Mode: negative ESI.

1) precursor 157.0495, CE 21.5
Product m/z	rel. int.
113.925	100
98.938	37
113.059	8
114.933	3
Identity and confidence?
Likely inorganic or metal-containing ion. Confidence 0.80. The spectrum may be mixed. RT 5.2 min.

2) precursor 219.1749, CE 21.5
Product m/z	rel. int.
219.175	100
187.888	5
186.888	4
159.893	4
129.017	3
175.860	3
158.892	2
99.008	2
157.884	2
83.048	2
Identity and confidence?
Likely inorganic or metal-containing ion. A better scan would help confirm this. Confidence 0.78. RT 5.1 min.

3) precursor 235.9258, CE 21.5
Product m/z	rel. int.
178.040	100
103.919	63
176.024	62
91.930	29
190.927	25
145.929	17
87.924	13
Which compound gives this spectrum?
Likely inorganic or metal-containing ion. Confidence 0.80. RT 5.1 min.

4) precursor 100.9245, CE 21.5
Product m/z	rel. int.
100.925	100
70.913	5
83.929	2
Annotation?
Likely inorganic or metal-containing ion. A better scan would help confirm this. Confidence 0.78. The spectrum may be mixed. RT 5.2 min.

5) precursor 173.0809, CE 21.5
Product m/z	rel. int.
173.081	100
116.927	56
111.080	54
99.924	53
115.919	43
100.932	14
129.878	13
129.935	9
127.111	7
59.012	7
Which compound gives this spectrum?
Likely inorganic or metal-containing ion. Confidence 0.80. RT 5.2 min.

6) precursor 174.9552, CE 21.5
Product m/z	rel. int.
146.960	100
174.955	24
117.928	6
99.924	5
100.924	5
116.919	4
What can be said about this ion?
Likely inorganic or metal-containing ion. Confidence 0.80. RT 5.1 min.

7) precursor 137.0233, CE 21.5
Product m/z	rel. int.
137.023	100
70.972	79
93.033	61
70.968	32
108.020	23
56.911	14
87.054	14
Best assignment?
Losses from the precursor: CO2 to 93.033. The spectrum may be mixed. RT 5.1 min.

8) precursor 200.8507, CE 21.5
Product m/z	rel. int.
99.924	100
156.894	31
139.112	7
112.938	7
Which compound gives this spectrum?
Likely inorganic or metal-containing ion. A better scan would help confirm this. Confidence 0.78. The spectrum may be mixed. RT 5.1 min.

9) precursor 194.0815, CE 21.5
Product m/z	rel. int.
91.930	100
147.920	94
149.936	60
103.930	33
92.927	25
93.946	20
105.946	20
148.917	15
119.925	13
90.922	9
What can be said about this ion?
Likely inorganic or metal-containing ion. Confidence 0.80. The spectrum may be mixed. RT 5.1 min.

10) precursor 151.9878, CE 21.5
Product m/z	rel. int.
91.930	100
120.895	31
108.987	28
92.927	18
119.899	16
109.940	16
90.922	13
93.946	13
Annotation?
Likely inorganic or metal-containing ion. Confidence 0.80. RT 5.1 min.

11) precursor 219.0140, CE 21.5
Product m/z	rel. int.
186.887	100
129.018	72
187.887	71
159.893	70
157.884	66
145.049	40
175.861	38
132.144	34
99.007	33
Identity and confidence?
Likely inorganic or metal-containing ion. Confidence 0.80. The spectrum may be mixed. RT 5.2 min.

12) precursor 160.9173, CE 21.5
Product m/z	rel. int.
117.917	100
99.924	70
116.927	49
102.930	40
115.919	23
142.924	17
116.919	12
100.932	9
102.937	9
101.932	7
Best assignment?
Likely inorganic or metal-containing ion. Confidence 0.80. The spectrum may be mixed. RT 5.1 min.

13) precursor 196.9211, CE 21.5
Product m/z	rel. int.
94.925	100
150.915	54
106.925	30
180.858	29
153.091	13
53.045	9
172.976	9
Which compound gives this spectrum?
Likely inorganic or metal-containing ion. Confidence 0.80. RT 5.2 min.

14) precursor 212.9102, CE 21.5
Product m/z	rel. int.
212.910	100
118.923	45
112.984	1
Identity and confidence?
Likely inorganic or metal-containing ion. Confidence 0.80. RT 5.2 min.

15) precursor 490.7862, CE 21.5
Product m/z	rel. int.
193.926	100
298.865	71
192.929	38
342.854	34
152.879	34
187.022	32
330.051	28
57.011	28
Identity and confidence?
Likely inorganic or metal-containing ion. Confidence 0.65. RT 5.1 min.

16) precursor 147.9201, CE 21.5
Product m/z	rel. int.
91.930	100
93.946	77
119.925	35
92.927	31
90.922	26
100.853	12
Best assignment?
Likely inorganic or metal-containing ion. Confidence 0.80. RT 5.2 min.

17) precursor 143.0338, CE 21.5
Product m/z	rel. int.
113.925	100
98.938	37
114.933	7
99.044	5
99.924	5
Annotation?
Likely inorganic or metal-containing ion. Confidence 0.80. The spectrum may be mixed. RT 5.2 min.

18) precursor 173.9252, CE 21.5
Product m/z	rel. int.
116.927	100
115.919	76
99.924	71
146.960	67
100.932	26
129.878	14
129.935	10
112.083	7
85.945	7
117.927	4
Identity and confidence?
Likely inorganic or metal-containing ion. Confidence 0.80. RT 5.1 min.

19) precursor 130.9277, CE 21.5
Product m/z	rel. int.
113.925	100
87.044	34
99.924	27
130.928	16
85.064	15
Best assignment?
Likely inorganic or metal-containing ion. Confidence 0.80. The spectrum may be mixed. RT 5.1 min.

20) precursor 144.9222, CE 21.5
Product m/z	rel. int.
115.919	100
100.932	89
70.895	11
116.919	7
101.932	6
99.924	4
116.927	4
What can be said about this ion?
Likely inorganic or metal-containing ion. Confidence 0.80. RT 5.2 min.

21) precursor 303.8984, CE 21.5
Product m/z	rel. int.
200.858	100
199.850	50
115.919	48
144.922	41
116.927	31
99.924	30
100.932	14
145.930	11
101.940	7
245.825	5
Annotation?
Likely inorganic or metal-containing ion. Confidence 0.80. RT 5.1 min.

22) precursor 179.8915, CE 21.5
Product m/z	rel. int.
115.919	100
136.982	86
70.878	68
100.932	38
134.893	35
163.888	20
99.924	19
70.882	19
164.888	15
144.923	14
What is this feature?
Likely inorganic or metal-containing ion. Confidence 0.80. RT 5.1 min.

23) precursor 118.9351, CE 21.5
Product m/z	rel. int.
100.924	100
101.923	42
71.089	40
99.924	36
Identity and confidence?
Likely inorganic or metal-containing ion. Confidence 0.80. The spectrum may be mixed. RT 5.2 min.

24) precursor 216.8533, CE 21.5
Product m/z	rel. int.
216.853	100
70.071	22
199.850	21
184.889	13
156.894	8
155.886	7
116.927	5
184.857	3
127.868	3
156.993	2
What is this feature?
Likely inorganic or metal-containing ion. Confidence 0.80. RT 5.1 min.

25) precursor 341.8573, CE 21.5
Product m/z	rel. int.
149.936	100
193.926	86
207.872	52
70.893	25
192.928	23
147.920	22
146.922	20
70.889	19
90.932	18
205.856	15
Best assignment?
Likely inorganic or metal-containing ion. Confidence 0.80. RT 5.2 min.

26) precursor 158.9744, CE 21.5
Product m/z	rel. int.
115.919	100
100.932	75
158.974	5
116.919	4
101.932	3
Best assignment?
Likely inorganic or metal-containing ion. Confidence 0.80. RT 5.2 min.

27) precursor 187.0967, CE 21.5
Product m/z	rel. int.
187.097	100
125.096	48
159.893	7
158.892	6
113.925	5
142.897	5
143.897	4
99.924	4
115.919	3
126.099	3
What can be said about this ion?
Likely inorganic or metal-containing ion. A better scan would help confirm this. Confidence 0.78. RT 5.2 min.

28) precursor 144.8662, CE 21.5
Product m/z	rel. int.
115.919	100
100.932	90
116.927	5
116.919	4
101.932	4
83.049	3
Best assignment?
Likely inorganic or metal-containing ion. Confidence 0.80. The spectrum may be mixed. RT 5.2 min.

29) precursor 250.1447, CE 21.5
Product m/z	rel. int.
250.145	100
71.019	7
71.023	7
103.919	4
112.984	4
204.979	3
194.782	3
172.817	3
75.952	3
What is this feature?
Likely inorganic or metal-containing ion. A better scan would help confirm this. Confidence 0.78. RT 5.1 min.

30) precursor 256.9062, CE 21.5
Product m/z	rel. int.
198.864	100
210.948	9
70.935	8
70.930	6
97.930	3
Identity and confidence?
Likely inorganic or metal-containing ion. A better scan would help confirm this. Confidence 0.78. RT 5.1 min.

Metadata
Organism or sample type: Solanum lycopersicum
Acquired on: Thermo Q Exactive Plus Orbitrap
Study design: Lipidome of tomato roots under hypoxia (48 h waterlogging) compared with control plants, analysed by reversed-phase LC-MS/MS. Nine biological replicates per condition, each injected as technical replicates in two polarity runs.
Sample metadata: method: C30 reversed phase, negative mode; material: roots; extract: isopropanol/chloroform/methanol lipid extraction; strain: Moneymaker; treatment: hypoxia (48 h waterlogging)
Title: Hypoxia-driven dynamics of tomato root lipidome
